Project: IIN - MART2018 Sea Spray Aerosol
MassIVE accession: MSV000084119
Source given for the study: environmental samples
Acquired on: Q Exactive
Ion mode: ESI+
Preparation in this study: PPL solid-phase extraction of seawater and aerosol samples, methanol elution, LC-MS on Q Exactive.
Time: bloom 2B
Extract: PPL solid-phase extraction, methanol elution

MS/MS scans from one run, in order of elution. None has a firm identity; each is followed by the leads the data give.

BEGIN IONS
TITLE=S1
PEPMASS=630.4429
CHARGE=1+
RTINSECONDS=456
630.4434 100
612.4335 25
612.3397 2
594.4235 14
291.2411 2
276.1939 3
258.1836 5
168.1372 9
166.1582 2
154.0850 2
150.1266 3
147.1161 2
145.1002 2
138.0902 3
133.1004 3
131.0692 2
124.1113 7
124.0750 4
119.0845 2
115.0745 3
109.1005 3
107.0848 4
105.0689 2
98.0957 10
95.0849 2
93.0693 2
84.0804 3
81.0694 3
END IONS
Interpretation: Ion C36H60N3O6+, likely [M+H]+ of C36H59N3O6; structure open. Estimated probability 0.87.
Peaks: m/z 81.0694 C6H9+ | m/z 84.0804 C5H10N+ | m/z 93.0693 C7H9+ | m/z 95.0849 C7H11+ | m/z 98.0957 C6H12N+ | m/z 105.0689 C8H9+ | m/z 107.0848 C8H11+ | m/z 109.1005 C8H13+ | m/z 115.0745 C6H11O2+ | m/z 119.0845 C9H11+ | m/z 124.0750 C7H10NO+ | m/z 124.1113 C8H14N+ | m/z 131.0692 C6H11O3+ | m/z 133.1004 C10H13+ | m/z 138.0902 C8H12NO+ | m/z 145.1002 C11H13+ | m/z 147.1161 C11H15+ | m/z 150.1266 C10H16N+ | m/z 154.0850 C8H12NO2+ | m/z 166.1582 C11H20N+ | m/z 168.1372 C10H18NO+ | m/z 258.1836 C17H24NO+ | m/z 276.1939 C17H26NO2+ | m/z 291.2411 C18H31N2O+ | m/z 594.4235 C36H56N3O4+ loss of 2 H2O | m/z 612.4335 C36H58N3O5+ loss of H2O | m/z 630.4434 C36H60N3O6+ (precursor)

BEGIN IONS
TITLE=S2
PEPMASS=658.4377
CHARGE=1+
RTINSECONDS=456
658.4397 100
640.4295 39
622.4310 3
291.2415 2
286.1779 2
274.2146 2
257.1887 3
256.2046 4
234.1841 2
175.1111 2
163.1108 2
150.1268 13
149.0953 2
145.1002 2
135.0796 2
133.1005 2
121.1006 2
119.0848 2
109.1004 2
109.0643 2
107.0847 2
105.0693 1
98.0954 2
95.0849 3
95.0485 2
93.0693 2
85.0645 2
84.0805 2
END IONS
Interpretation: Best ion formula, uncertain: C37H60N3O7+. Estimated probability 0.51.
Peaks: m/z 84.0805 C5H10N+ | m/z 85.0645 C5H9O+ | m/z 93.0693 C7H9+ | m/z 95.0849 C7H11+ | m/z 98.0954 C6H12N+ | m/z 107.0847 C8H11+ | m/z 109.0643 C7H9O+ | m/z 109.1004 C8H13+ | m/z 119.0848 C9H11+ | m/z 121.1006 C9H13+ | m/z 135.0796 C9H11O+ | m/z 145.1002 C11H13+ | m/z 149.0953 C10H13O+ | m/z 150.1268 C10H16N+ | m/z 163.1108 C11H15O+ | m/z 175.1111 C12H15O+ | m/z 234.1841 C15H24NO+ | m/z 256.2046 C18H26N+ | m/z 257.1887 C18H25O+ | m/z 274.2146 C18H28NO+ | m/z 286.1779 C18H24NO2+ | m/z 291.2415 C18H31N2O+ | m/z 640.4295 C37H58N3O6+ loss of H2O | m/z 658.4397 C37H60N3O7+ (precursor)

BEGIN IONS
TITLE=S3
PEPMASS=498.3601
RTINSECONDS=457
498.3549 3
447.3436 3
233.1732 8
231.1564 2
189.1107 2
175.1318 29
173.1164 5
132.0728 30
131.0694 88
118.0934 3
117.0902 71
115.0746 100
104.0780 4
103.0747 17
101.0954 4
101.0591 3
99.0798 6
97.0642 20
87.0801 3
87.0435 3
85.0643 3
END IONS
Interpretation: Ion C24H52NO9+, likely [M+NH4]+ of C24H48O9; structure open. Estimated probability 0.87.
Peaks: m/z 97.0642 C6H9O+ | m/z 99.0798 C6H11O+ | m/z 101.0954 C6H13O+ | m/z 103.0747 C5H11O2+ | m/z 115.0746 C6H11O2+ | m/z 117.0902 C6H13O2+ | m/z 131.0694 C6H11O3+ | m/z 173.1164 C9H17O3+ | m/z 175.1318 C9H19O3+ | m/z 233.1732 C12H25O4+ | m/z 498.3549 C24H52NO9+ (precursor)

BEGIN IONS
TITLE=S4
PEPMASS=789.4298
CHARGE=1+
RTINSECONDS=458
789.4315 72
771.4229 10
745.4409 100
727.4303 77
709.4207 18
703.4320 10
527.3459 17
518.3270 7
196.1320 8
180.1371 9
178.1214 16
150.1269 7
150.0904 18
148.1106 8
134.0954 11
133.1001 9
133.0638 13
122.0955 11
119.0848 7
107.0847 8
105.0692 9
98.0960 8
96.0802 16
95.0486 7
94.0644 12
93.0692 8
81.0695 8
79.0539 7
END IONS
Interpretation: Neutral losses: CO2 to 745.4409. Fragments with one fitting formula: 150.1269 C10H16N+, 150.0904 C9H12NO+, 148.1106 C10H14N+, 134.0954 C9H12N+, 133.1001 C10H13+, 122.0955 C8H12N+, 119.0848 C9H11+, 107.0847 C8H11+, 105.0692 C8H9+, 98.0960 C6H12N+, 96.0802 C6H10N+, 95.0486 C6H7O+, 94.0644 C6H8N+, 93.0692 C7H9+, 81.0695 C6H9+, 79.0539 C6H7+.

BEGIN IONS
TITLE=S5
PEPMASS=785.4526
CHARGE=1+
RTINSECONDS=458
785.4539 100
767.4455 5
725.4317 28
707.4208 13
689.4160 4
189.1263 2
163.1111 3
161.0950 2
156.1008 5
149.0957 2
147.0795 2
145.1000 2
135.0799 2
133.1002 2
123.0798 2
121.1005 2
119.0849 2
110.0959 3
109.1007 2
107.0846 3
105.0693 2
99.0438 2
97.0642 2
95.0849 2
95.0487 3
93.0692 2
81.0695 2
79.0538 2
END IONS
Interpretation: Neutral losses: C2H4O2 to 725.4317. Fragments with one fitting formula: 163.1111 C11H15O+, 156.1008 C8H14NO2+, 145.1000 C11H13+, 135.0799 C9H11O+, 133.1002 C10H13+, 123.0798 C8H11O+, 121.1005 C9H13+, 119.0849 C9H11+, 110.0959 C7H12N+, 109.1007 C8H13+, 107.0846 C8H11+, 105.0693 C8H9+, 99.0438 C5H7O2+, 97.0642 C6H9O+, 95.0849 C7H11+, 95.0487 C6H7O+, 93.0692 C7H9+, 81.0695 C6H9+, 79.0538 C6H7+.

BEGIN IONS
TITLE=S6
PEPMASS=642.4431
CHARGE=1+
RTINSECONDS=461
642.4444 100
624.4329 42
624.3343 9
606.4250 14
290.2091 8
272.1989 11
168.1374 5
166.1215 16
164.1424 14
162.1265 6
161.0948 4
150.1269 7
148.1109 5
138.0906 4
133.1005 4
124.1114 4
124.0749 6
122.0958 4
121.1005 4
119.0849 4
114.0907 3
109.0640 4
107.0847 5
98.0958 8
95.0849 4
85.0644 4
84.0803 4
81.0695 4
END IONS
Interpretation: Best ion formula, uncertain: C37H60N3O6+. Estimated probability 0.54.
Peaks: m/z 81.0695 C6H9+ | m/z 84.0803 C5H10N+ | m/z 85.0644 C5H9O+ | m/z 95.0849 C7H11+ | m/z 98.0958 C6H12N+ | m/z 107.0847 C8H11+ | m/z 109.0640 C7H9O+ | m/z 114.0907 C6H12NO+ | m/z 119.0849 C9H11+ | m/z 121.1005 C9H13+ | m/z 122.0958 C8H12N+ | m/z 124.0749 C7H10NO+ | m/z 124.1114 C8H14N+ | m/z 133.1005 C10H13+ | m/z 138.0906 C8H12NO+ | m/z 148.1109 C10H14N+ | m/z 150.1269 C10H16N+ | m/z 161.0948 C11H13O+ | m/z 162.1265 C11H16N+ | m/z 164.1424 C11H18N+ | m/z 166.1215 C10H16NO+ | m/z 168.1374 C10H18NO+ | m/z 272.1989 C18H26NO+ | m/z 290.2091 C18H28NO2+ | m/z 624.4329 C37H58N3O5+ loss of H2O | m/z 642.4444 C37H60N3O6+ (precursor)

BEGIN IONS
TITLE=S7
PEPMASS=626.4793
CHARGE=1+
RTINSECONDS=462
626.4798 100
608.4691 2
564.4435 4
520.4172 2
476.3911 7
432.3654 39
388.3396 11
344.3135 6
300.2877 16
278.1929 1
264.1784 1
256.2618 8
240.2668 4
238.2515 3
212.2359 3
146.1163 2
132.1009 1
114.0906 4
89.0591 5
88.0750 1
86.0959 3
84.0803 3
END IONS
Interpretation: Formula candidates: C32H68NO10+ (score 0.70, explains 100%). Assuming C32H68NO10+: assigned ions: 608.4691 C32H66NO9+, 564.4435 C30H62NO8+, 520.4172 C28H58NO7+, 476.3911 C26H54NO6+, 432.3654 C24H50NO5+, 388.3396 C22H46NO4+, 344.3135 C20H42NO3+, 300.2877 C18H38NO2+, 256.2618 C16H34NO+, 240.2668 C16H34N+, 238.2515 C16H32N+, 212.2359 C14H30N+, 146.1163 C7H16NO2+, 114.0906 C6H12NO+, 89.0591 C4H9O2+, 86.0959 C5H12N+, 84.0803 C5H10N+.

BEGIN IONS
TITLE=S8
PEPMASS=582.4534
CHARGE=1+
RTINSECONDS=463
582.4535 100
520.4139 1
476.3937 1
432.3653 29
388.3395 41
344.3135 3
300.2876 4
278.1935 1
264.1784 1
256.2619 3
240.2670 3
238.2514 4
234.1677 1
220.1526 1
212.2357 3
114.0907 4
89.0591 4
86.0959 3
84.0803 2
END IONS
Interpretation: Best ion formula, uncertain: C30H64NO9+. Estimated probability 0.64.
Peaks: m/z 84.0803 C5H10N+ | m/z 86.0959 C5H12N+ | m/z 89.0591 C4H9O2+ | m/z 114.0907 C6H12NO+ | m/z 212.2357 C14H30N+ | m/z 238.2514 C16H32N+ | m/z 240.2670 C16H34N+ | m/z 256.2619 C16H34NO+ | m/z 300.2876 C18H38NO2+ | m/z 344.3135 C20H42NO3+ | m/z 388.3395 C22H46NO4+ | m/z 432.3653 C24H50NO5+ | m/z 582.4535 C30H64NO9+ (precursor)
Candidates for C30H63NO9 [M+H]+, with the chance of each: CCCCCCCCCCCCN(CCOCCOCCOCCO)CCOCCOCCOCCOCCO (in silico) 22% | not listed 78%

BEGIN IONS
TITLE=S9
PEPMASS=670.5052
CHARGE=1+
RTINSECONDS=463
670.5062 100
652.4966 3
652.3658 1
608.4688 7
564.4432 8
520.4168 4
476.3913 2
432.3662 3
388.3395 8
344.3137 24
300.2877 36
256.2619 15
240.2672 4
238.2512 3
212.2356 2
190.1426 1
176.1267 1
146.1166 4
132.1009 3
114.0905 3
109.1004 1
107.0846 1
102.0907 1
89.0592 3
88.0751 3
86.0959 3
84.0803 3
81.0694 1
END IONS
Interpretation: Ion C34H72NO11+, likely [M+H]+ of C34H71NO11; structure open. Estimated probability 0.74.
Peaks: m/z 84.0803 C5H10N+ | m/z 86.0959 C5H12N+ | m/z 88.0751 C4H10NO+ | m/z 89.0592 C4H9O2+ | m/z 114.0905 C6H12NO+ | m/z 132.1009 C6H14NO2+ | m/z 146.1166 C7H16NO2+ | m/z 212.2356 C14H30N+ | m/z 238.2512 C16H32N+ | m/z 240.2672 C16H34N+ | m/z 256.2619 C16H34NO+ | m/z 300.2877 C18H38NO2+ | m/z 344.3137 C20H42NO3+ | m/z 388.3395 C22H46NO4+ | m/z 432.3662 C24H50NO5+ | m/z 476.3913 C26H54NO6+ | m/z 520.4168 C28H58NO7+ | m/z 564.4432 C30H62NO8+ | m/z 608.4688 C32H66NO9+ loss of C2H6O2 | m/z 652.4966 C34H70NO10+ loss of H2O | m/z 670.5062 C34H72NO11+ (precursor)
Candidates for C34H71NO11 [M+H]+, with the chance of each: CCCCCCCCCCCCN(CCOCCO)CCOCCOCCOCCOCCOCCOCCOCCOCCO (in silico) 9% | CCCCCCCCCCCCN(CCOCCOCCO)CCOCCOCCOCCOCCOCCOCCOCCO (in silico) 8% | not listed 83%

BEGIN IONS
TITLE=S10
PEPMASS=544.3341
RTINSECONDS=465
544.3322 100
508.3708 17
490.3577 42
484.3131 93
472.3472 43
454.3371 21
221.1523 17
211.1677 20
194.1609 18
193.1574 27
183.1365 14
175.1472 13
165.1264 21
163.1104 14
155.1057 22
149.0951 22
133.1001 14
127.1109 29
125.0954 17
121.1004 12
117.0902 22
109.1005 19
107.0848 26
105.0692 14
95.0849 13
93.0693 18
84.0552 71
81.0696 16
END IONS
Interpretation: Neutral losses: C2H4O2 to 484.3131. Fragments with one fitting formula: 165.1264 C11H17O+, 163.1104 C11H15O+, 155.1057 C9H15O2+, 149.0951 C10H13O+, 133.1001 C10H13+, 127.1109 C8H15O+, 125.0954 C8H13O+, 121.1004 C9H13+, 117.0902 C6H13O2+, 109.1005 C8H13+, 107.0848 C8H11+, 105.0692 C8H9+, 95.0849 C7H11+, 93.0693 C7H9+, 84.0552 C3H6N3+, 81.0696 C6H9+.

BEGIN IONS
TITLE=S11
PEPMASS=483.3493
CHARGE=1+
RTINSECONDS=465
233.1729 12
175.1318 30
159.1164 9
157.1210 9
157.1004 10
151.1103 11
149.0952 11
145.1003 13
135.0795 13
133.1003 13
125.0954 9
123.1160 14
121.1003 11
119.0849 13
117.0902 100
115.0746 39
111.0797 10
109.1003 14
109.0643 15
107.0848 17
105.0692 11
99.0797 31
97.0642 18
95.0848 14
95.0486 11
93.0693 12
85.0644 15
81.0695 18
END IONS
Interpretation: Likely PPG (8), CC(O)COC(C)COC(C)COC(C)COC(C)COC(C)COC(C)COC(C)CO or a close isomer (C24H50O9, [M+H]+). Likely class: Organooxygen compounds. Estimated probability 0.86.
Peaks: m/z 81.0695 C6H9+ | m/z 85.0644 C5H9O+ | m/z 93.0693 C7H9+ | m/z 95.0486 C6H7O+ | m/z 95.0848 C7H11+ | m/z 97.0642 C6H9O+ | m/z 99.0797 C6H11O+ | m/z 105.0692 C8H9+ | m/z 107.0848 C8H11+ | m/z 109.0643 C7H9O+ | m/z 109.1003 C8H13+ | m/z 111.0797 C7H11O+ | m/z 115.0746 C6H11O2+ | m/z 117.0902 C6H13O2+ | m/z 119.0849 C9H11+ | m/z 121.1003 C9H13+ | m/z 123.1160 C9H15+ | m/z 125.0954 C8H13O+ | m/z 133.1003 C10H13+ | m/z 135.0795 C9H11O+ | m/z 145.1003 C11H13+ | m/z 149.0952 C10H13O+ | m/z 151.1103 C10H15O+ | m/z 157.1004 C12H13+ | m/z 157.1210 C9H17O2+ | m/z 159.1164 C12H15+ | m/z 175.1318 C9H19O3+ | m/z 233.1729 C12H25O4+
Candidates for C24H50O9 [M+H]+, with the chance of each: PPG (8), CC(O)COC(C)COC(C)COC(C)COC(C)COC(C)COC(C)COC(C)CO 31% | CC(O)COC(C)COC(C)COC(C)COCC(C)OCC(C)OCC(C)OCC(C)O 6% | not listed 63%

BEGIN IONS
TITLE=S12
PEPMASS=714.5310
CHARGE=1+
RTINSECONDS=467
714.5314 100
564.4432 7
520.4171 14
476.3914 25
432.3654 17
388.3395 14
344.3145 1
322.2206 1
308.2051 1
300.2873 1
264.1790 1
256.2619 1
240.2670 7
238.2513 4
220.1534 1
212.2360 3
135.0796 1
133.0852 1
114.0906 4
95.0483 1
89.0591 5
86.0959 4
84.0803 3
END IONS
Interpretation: Best ion formula, uncertain: C36H76NO12+. Estimated probability 0.61.
Peaks: m/z 84.0803 C5H10N+ | m/z 86.0959 C5H12N+ | m/z 89.0591 C4H9O2+ | m/z 114.0906 C6H12NO+ | m/z 212.2360 C14H30N+ | m/z 238.2513 C16H32N+ | m/z 240.2670 C16H34N+ | m/z 256.2619 C16H34NO+ | m/z 388.3395 C22H46NO4+ | m/z 432.3654 C24H50NO5+ | m/z 476.3914 C26H54NO6+ | m/z 520.4171 C28H58NO7+ | m/z 564.4432 C30H62NO8+ | m/z 714.5314 C36H76NO12+ (precursor)
Candidates for C36H75NO12 [M+H]+, with the chance of each: CCCCCCCCCCCCN(CCOCCOCCOCCOCCOCCO)CCOCCOCCOCCOCCOCCO (in silico) 16% | not listed 84%

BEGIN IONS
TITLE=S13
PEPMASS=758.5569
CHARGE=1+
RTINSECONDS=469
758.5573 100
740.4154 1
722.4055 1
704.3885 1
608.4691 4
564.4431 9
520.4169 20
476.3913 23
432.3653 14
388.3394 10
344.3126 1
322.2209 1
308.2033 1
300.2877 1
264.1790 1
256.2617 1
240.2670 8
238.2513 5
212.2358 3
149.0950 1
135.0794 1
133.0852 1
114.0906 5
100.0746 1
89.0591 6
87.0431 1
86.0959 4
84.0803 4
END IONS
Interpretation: Best ion formula, uncertain: C38H80NO13+. Estimated probability 0.58.
Peaks: m/z 84.0803 C5H10N+ | m/z 86.0959 C5H12N+ | m/z 89.0591 C4H9O2+ | m/z 114.0906 C6H12NO+ | m/z 135.0794 C9H11O+ | m/z 212.2358 C14H30N+ | m/z 238.2513 C16H32N+ | m/z 240.2670 C16H34N+ | m/z 256.2617 C16H34NO+ | m/z 388.3394 C22H46NO4+ | m/z 432.3653 C24H50NO5+ | m/z 476.3913 C26H54NO6+ | m/z 520.4169 C28H58NO7+ | m/z 564.4431 C30H62NO8+ | m/z 608.4691 C32H66NO9+ | m/z 758.5573 C38H80NO13+ (precursor)
Candidates for C38H79NO13 [M+H]+, with the chance of each: CCCCCCCCCCCCN(CCOCCOCCOCCOCCO)CCOCCOCCOCCOCCOCCOCCOCCO (in silico) 9% | CCCCCCCCCCCCN(CCOCCOCCOCCOCCOCCO)CCOCCOCCOCCOCCOCCOCCO (in silico) 5% | not listed 86%

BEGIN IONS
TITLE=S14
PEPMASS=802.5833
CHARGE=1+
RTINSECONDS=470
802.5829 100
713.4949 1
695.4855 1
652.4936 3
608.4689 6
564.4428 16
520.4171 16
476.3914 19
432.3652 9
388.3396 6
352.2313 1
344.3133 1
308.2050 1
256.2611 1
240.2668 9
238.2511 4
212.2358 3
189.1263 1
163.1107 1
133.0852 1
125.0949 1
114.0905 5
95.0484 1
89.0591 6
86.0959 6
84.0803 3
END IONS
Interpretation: Best ion formula, uncertain: C40H84NO14+. Estimated probability 0.58.
Peaks: m/z 84.0803 C5H10N+ | m/z 86.0959 C5H12N+ | m/z 89.0591 C4H9O2+ | m/z 114.0905 C6H12NO+ | m/z 125.0949 C8H13O+ | m/z 133.0852 C6H13O3+ | m/z 163.1107 C11H15O+ | m/z 212.2358 C14H30N+ | m/z 238.2511 C16H32N+ | m/z 240.2668 C16H34N+ | m/z 256.2611 C16H34NO+ | m/z 308.2050 C14H30NO6+ | m/z 388.3396 C22H46NO4+ | m/z 432.3652 C24H50NO5+ | m/z 476.3914 C26H54NO6+ | m/z 520.4171 C28H58NO7+ | m/z 564.4428 C30H62NO8+ | m/z 608.4689 C32H66NO9+ | m/z 652.4936 C34H70NO10+ | m/z 802.5829 C40H84NO14+ (precursor)
Candidates for C40H83NO14 [M+H]+, with the chance of each: CCCCCCCCCCCCN(CCOCCOCCOCCOCCOCCO)CCOCCOCCOCCOCCOCCOCCOCCO 30% | CCCCCCCCCCCCN(CCOCCOCCOCCOCCOCCOCCO)CCOCCOCCOCCOCCOCCOCCO 19% | not listed 51%

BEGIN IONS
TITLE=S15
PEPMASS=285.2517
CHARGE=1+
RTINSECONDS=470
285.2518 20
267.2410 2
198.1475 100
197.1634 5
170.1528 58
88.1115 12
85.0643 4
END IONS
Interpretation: [M+H]+ of C16H32N2O2; best candidate, uncertain: N,N'-dipentylhexanediamide, CCCCCNC(=O)CCCCC(=O)NCCCCC. Likely class: Fatty Acyls. Estimated probability 0.59.
Peaks: m/z 85.0643 C5H9O+ | m/z 88.1115 C5H14N+ | m/z 170.1528 C10H20NO+ | m/z 197.1634 C11H21N2O+ loss of C5H12O | m/z 198.1475 C11H20NO2+ loss of C5H13N | m/z 285.2518 C16H33N2O2+ (precursor)
Candidates for C16H32N2O2 [M+H]+, with the chance of each: N,N'-dipentylhexanediamide, CCCCCNC(=O)CCCCC(=O)NCCCCC 59% | N,N'-bis(3-methylbutyl)hexanediamide, CC(C)CCNC(=O)CCCCC(=O)NCCC(C)C 6% | not listed 35%

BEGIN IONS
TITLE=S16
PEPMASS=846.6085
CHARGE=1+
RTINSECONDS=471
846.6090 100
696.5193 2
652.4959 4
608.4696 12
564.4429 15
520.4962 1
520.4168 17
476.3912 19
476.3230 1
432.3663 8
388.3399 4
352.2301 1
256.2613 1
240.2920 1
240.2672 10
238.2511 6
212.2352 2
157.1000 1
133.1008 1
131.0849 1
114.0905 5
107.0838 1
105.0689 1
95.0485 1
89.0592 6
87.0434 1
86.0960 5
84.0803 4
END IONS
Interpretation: Best ion formula, uncertain: C42H88NO15+. Estimated probability 0.58.
Peaks: m/z 84.0803 C5H10N+ | m/z 86.0960 C5H12N+ | m/z 87.0434 C4H7O2+ | m/z 89.0592 C4H9O2+ | m/z 95.0485 C6H7O+ | m/z 114.0905 C6H12NO+ | m/z 131.0849 C10H11+ | m/z 133.1008 C10H13+ | m/z 157.1000 C12H13+ | m/z 212.2352 C14H30N+ | m/z 238.2511 C16H32N+ | m/z 240.2672 C16H34N+ | m/z 256.2613 C16H34NO+ | m/z 388.3399 C22H46NO4+ | m/z 432.3663 C24H50NO5+ | m/z 476.3912 C26H54NO6+ | m/z 520.4168 C28H58NO7+ | m/z 564.4429 C30H62NO8+ | m/z 608.4696 C32H66NO9+ | m/z 652.4959 C34H70NO10+ | m/z 696.5193 C36H74NO11+ | m/z 846.6090 C42H88NO15+ (precursor)
Candidates for C42H87NO15 [M+H]+, with the chance of each: CCCCCCCCCCCCN(CCOCCOCCOCCOCCOCCOCCO)CCOCCOCCOCCOCCOCCOCCOCCO 41% | not listed 59%

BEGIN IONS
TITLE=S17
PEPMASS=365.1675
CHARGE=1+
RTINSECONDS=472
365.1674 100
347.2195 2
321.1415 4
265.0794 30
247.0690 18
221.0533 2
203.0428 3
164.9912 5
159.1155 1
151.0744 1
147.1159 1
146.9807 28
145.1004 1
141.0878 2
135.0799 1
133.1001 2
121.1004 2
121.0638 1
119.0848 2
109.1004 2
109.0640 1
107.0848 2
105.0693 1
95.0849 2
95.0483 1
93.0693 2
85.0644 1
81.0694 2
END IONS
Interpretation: Likely bis(2-butoxyethyl) 2-hydroxyethyl phosphate, CCCCOCCOP(=O)(OCCO)OCCOCCCC (C14H31O7P, [M+Na]+). Likely class: Organic phosphoric acids and derivatives. Estimated probability 0.71.
Peaks: m/z 81.0694 C6H9+ | m/z 85.0644 C5H9O+ | m/z 93.0693 C7H9+ | m/z 95.0483 C6H7O+ | m/z 95.0849 C7H11+ | m/z 107.0848 C8H11+ | m/z 109.0640 C7H9O+ | m/z 109.1004 C8H13+ | m/z 119.0848 C9H11+ | m/z 121.1004 C9H13+ | m/z 133.1001 C10H13+ | m/z 135.0799 C9H11O+ | m/z 141.0878 C6H14NaO2+ | m/z 145.1004 C11H13+ | m/z 146.9807 C2H5NaO4P+ | m/z 147.1159 C11H15+ | m/z 159.1155 C12H15+ | m/z 164.9912 C2H7NaO5P+ | m/z 203.0428 C6H13NaO4P+ | m/z 221.0533 C6H15NaO5P+ | m/z 247.0690 C8H17NaO5P+ | m/z 265.0794 C8H19NaO6P+ | m/z 321.1415 C12H27NaO6P+ loss of C2H4O | m/z 365.1674 C14H31NaO7P+ (precursor)
Candidates for C14H31O7P [M+Na]+, with the chance of each: bis(2-butoxyethyl) 2-hydroxyethyl phosphate, CCCCOCCOP(=O)(OCCO)OCCOCCCC 71% | not listed 29%

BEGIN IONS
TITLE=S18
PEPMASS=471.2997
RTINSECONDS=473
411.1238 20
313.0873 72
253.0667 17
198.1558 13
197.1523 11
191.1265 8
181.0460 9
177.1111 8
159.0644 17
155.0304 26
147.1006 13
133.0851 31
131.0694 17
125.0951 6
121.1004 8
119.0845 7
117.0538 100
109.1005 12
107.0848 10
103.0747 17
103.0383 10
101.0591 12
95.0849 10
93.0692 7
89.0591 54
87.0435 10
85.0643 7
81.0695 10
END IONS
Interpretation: Fragments with one fitting formula: 159.0644 C7H11O4+, 147.1006 C7H15O3+, 133.0851 C6H13O3+, 131.0694 C6H11O3+, 125.0951 C8H13O+, 121.1004 C9H13+, 119.0845 C9H11+, 117.0538 C5H9O3+, 109.1005 C8H13+, 107.0848 C8H11+, 103.0747 C5H11O2+, 103.0383 C4H7O3+, 101.0591 C5H9O2+, 95.0849 C7H11+, 93.0692 C7H9+, 89.0591 C4H9O2+, 87.0435 C4H7O2+, 85.0643 C5H9O+, 81.0695 C6H9+.

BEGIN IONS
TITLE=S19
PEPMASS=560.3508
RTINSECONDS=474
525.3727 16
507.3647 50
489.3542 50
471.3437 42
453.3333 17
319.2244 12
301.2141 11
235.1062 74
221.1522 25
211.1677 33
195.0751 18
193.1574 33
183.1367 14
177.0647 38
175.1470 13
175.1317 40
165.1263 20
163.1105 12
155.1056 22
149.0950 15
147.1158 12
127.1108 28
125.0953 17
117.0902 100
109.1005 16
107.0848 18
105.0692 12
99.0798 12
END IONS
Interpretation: Fragments with one fitting formula: 165.1263 C11H17O+, 163.1105 C11H15O+, 155.1056 C9H15O2+, 149.0950 C10H13O+, 147.1158 C11H15+, 127.1108 C8H15O+, 125.0953 C8H13O+, 117.0902 C6H13O2+, 109.1005 C8H13+, 107.0848 C8H11+, 105.0692 C8H9+, 99.0798 C6H11O+.
